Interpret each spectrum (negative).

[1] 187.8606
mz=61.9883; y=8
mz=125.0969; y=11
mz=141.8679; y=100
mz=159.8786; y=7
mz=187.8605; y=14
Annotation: Reads as inorganic or metal-containing ion. Retention 3.2 min. CE 30.

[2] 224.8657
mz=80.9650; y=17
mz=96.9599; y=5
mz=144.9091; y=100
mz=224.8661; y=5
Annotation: Reads as inorganic or metal-containing ion. Retention 3.2 min. CE 30.

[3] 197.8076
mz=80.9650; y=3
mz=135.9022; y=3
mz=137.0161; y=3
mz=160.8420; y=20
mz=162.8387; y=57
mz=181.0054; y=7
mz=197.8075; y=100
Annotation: Reads as inorganic or metal-containing ion. Retention 3.2 min. CE 30.

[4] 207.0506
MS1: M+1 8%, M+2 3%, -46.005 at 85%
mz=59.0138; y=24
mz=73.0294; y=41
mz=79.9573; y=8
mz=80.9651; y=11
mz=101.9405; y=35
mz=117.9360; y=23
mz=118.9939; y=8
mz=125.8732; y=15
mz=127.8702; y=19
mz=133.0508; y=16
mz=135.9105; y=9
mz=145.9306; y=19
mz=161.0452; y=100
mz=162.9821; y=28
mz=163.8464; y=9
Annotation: The ion is C7H11O7-. A better scan would help confirm this. Retention 3.2 min. CE 30.
Peak assignments: 161.0452 C6H9O5- loss of CH2O2; 133.0508 C5H9O4- loss of C2H2O3; 73.0294 C3H5O2-; 59.0138 C2H3O2-

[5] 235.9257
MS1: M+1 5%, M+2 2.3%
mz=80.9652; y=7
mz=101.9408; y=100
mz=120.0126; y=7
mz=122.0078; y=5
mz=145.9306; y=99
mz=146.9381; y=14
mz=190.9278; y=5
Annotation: Reads as inorganic or metal-containing ion. Retention 3.2 min. CE 30.

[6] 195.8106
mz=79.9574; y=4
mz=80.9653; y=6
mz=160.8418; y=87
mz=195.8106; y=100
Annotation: Reads as inorganic or metal-containing ion. Retention 3.2 min. CE 30.

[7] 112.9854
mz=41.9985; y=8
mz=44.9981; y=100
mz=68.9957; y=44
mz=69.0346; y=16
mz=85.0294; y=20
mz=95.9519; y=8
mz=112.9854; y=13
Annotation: Ion C2F3O2-, likely [M-H]- of C2HF3O2; structure open. The spectrum may be mixed. Retention 3.2 min. CE 30.

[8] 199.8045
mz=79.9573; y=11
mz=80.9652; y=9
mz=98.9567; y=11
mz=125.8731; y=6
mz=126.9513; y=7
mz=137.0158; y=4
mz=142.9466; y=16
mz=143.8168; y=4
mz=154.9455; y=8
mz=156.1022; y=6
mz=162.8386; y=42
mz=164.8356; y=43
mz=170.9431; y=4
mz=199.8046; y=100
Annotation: Reads as inorganic or metal-containing ion. Retention 3.2 min. CE 30.

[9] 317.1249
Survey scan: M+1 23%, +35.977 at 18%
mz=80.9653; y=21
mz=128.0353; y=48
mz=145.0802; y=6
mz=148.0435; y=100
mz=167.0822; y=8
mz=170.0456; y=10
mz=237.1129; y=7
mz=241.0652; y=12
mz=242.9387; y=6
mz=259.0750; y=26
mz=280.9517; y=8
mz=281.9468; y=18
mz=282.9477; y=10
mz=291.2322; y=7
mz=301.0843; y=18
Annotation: The ion is C15H17N4O4-. A better scan would help confirm this. Some main peaks are unassigned, so the spectrum may be mixed. Retention 3.3 min. CE 30.

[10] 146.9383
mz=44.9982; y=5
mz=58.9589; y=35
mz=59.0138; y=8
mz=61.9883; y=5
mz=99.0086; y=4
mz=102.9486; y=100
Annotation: Reads as iron adduct ion (FeC2H3O4-). Retention 3.3 min. CE 30.

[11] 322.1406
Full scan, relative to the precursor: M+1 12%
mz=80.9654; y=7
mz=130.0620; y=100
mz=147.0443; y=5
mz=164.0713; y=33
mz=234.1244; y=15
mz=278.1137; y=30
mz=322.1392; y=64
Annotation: Tentatively Gly-Phe-Thr, CC(O)C(NC(=O)C(Cc1ccccc1)NC(=O)CN)C(=O)O or a related isomer (C15H21N3O5, [M-H]-). A better scan would help confirm this. Retention 3.3 min. CE 30.
Peak assignments: 322.1392 C15H20N3O5- (precursor); 278.1137 C13H16N3O4- loss of C2H4O; 234.1244 C12H16N3O2- loss of C3H4O3; 164.0713 C9H10NO2-; 147.0443 C9H7O2-; 130.0620 C4H8N3O2-
Candidates for C15H21N3O5 [M-H]-, with the chance of each: Gly-Phe-Thr, CC(O)C(NC(=O)C(Cc1ccccc1)NC(=O)CN)C(=O)O: 34%; other: 66%

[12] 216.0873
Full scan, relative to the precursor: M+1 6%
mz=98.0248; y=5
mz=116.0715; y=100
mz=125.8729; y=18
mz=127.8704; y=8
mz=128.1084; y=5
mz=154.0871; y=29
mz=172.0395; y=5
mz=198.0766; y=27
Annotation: [M-H]- of C9H15NO5; best candidate, uncertain: 2-(3-carboxypropanoylamino)-3-methylbutanoic acid, CC(C)C(NC(=O)CCC(=O)O)C(=O)O. Retention 3.3 min. CE 30.
Peak assignments: 198.0766 C9H12NO4- loss of H2O; 154.0871 C8H12NO2- loss of CH2O3; 128.1084 C7H14NO- loss of C2O4; 116.0715 C5H10NO2-; 98.0248 C4H4NO2-
Candidates for C9H15NO5 [M-H]-, with the chance of each: 2-(3-carboxypropanoylamino)-3-methylbutanoic acid, CC(C)C(NC(=O)CCC(=O)O)C(=O)O: 66%; N-(3-carboxypropanoyl)-norvaline, CCCC(NC(=O)CCC(=O)O)C(=O)O: 8%; other: 26%

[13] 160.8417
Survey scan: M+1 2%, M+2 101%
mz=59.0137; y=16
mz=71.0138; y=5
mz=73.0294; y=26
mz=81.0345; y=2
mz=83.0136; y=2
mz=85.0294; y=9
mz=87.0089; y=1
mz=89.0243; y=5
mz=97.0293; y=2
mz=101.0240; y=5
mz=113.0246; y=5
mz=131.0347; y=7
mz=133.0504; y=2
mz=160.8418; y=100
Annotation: Unknown. Retention 3.3 min. CE 30.

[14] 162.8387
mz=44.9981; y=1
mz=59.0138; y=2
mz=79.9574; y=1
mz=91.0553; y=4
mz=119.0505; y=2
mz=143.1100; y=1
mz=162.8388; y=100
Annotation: Not annotated. Retention 3.3 min. CE 30.

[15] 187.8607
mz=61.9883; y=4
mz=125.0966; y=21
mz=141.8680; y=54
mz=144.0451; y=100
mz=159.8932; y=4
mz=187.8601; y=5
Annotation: Reads as inorganic or metal-containing ion. A better scan would help confirm this. The spectrum may be mixed. Retention 3.3 min. CE 30.

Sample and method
Organism: Mus musculus
MS platform: Thermo Orbitrap Exploris 120
Sample metadata: dose: 12 mg/kg; treatment: sodium fluoride (gavage); material: ileal contents; time: 8 weeks; extract: 80% methanol-water; strain: C57BL/6J
Title: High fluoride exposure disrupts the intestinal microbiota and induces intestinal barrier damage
